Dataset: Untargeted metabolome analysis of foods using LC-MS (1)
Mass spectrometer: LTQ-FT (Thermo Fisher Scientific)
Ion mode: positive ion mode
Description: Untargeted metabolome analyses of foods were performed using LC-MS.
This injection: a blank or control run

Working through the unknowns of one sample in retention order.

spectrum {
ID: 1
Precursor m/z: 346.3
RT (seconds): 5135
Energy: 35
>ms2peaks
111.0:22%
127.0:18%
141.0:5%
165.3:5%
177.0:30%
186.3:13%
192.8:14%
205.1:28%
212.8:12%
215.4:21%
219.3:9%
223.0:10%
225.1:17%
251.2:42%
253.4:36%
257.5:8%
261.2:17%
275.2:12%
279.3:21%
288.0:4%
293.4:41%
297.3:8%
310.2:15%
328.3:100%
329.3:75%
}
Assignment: Ion formula probably C18H36NO5+. The call may need more than this one scan.

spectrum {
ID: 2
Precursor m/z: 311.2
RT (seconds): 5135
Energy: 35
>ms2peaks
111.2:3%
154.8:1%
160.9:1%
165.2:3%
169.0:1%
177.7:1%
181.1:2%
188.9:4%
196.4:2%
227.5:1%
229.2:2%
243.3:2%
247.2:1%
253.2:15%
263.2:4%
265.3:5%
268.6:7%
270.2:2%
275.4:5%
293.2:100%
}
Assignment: Ion formula probably C18H31O4+. The call may need more than this one scan.

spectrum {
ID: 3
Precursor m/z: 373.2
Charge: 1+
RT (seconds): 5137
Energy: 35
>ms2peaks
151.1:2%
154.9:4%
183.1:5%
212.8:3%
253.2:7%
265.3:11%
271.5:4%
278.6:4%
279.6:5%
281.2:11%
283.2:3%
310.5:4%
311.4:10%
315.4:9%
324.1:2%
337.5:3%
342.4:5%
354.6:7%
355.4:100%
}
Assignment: Ion formula probably C23H33O4+. The call may need more than this one scan.

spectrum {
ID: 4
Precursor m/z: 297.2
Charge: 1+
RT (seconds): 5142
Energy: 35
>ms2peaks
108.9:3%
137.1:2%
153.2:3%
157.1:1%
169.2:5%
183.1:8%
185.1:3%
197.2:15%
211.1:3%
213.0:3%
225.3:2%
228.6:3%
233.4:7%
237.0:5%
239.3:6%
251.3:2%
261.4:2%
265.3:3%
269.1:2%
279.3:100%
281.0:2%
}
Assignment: Ion formula probably C18H33O3+. The call may need more than this one scan.

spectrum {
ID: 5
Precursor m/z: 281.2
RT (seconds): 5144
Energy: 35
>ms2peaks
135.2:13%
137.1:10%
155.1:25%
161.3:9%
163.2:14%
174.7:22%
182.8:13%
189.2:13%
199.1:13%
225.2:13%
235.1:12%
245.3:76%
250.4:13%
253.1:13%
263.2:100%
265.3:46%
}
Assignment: Ion formula probably C18H33O2+. The call may need more than this one scan.

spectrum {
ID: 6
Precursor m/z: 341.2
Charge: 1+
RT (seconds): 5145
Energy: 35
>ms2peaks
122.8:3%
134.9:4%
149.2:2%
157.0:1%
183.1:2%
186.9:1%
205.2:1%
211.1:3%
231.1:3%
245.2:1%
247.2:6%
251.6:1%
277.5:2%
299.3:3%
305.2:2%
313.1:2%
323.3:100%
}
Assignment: Ion formula probably C23H33O2+. The call may need more than this one scan.

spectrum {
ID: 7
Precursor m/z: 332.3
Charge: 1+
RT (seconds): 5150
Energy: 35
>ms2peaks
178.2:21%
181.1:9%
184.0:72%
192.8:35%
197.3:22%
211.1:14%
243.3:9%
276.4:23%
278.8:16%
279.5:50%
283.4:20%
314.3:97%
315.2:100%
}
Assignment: Ion formula probably C18H38NO4+. The call may need more than this one scan.

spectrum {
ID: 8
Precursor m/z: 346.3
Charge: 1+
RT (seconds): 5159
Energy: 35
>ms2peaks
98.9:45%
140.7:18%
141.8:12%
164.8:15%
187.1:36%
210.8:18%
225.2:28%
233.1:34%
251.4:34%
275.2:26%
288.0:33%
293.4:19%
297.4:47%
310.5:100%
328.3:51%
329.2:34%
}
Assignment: Ion formula probably C18H36NO5+. The call may need more than this one scan.

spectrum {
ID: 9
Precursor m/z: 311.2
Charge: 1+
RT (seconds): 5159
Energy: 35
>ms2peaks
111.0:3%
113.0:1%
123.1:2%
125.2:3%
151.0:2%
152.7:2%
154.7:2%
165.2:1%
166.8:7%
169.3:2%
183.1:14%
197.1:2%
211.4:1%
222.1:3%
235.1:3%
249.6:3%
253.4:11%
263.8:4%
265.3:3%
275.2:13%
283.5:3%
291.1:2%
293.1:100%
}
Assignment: Ion formula probably C18H31O4+. The call may need more than this one scan.

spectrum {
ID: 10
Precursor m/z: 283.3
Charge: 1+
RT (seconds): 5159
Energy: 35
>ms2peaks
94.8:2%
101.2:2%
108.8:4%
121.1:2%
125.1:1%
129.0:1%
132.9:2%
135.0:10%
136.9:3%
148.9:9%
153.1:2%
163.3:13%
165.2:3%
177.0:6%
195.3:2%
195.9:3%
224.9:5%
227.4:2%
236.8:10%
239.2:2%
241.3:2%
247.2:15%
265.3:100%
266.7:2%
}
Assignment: Ion formula probably C18H35O2+. The call may need more than this one scan.

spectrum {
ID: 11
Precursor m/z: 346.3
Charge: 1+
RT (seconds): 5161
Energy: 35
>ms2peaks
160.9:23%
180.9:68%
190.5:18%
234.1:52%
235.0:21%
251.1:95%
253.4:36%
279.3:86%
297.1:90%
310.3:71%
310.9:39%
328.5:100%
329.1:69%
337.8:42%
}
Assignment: Ion formula probably C18H36NO5+. The call may need more than this one scan.

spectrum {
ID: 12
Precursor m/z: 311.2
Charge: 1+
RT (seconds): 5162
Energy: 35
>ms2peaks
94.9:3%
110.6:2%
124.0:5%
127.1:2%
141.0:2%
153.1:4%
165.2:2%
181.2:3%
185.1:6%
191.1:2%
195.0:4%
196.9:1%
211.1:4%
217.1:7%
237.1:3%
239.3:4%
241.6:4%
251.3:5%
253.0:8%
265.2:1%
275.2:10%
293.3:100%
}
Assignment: Ion formula probably C18H31O4+. The call may need more than this one scan.

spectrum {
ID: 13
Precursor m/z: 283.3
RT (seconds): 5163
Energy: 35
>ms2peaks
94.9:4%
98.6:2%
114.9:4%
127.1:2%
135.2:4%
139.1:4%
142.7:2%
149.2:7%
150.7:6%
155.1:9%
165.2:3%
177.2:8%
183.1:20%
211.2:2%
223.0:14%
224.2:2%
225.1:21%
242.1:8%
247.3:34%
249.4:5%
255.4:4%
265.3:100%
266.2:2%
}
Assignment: Ion formula probably C18H35O2+. The call may need more than this one scan.

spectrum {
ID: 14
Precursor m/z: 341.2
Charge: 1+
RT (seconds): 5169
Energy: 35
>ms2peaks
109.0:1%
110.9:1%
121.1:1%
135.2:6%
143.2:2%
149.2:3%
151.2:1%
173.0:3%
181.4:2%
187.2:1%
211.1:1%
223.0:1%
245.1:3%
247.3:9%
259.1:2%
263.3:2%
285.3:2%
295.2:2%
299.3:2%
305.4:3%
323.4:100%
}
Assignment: Ion formula probably C23H33O2+. The call may need more than this one scan.

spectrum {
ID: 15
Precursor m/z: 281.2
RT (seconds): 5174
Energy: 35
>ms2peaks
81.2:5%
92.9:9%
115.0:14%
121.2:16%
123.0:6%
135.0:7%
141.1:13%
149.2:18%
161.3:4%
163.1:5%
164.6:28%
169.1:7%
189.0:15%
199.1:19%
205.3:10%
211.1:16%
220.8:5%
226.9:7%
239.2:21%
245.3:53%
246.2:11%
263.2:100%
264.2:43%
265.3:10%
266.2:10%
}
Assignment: Ion formula probably C18H33O2+. The call may need more than this one scan.

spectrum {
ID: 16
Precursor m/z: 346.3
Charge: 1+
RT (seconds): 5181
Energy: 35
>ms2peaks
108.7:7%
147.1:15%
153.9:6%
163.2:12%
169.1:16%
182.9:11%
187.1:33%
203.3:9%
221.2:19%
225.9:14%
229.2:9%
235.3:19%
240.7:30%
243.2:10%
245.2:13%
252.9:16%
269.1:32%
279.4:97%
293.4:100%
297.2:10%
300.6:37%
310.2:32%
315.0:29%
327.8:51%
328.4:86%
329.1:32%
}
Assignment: Ion formula probably C18H36NO5+. The call may need more than this one scan.

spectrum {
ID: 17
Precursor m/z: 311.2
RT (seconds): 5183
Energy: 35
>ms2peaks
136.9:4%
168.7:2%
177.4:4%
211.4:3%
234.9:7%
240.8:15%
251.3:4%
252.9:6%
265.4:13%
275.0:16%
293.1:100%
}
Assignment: Ion formula probably C18H31O4+. The call may need more than this one scan.

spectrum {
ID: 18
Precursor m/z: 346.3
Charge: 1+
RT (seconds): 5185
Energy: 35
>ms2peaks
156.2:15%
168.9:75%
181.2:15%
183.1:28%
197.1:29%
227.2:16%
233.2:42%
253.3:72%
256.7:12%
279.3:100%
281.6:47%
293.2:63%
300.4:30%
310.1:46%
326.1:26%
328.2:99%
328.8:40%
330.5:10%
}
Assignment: Ion formula probably C18H36NO5+. The call may need more than this one scan.

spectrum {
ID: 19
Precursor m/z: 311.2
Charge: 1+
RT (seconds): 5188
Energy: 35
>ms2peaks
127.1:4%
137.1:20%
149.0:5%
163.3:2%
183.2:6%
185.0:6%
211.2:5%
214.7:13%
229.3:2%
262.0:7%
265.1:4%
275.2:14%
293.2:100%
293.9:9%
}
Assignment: Ion formula probably C18H31O4+. The call may need more than this one scan.
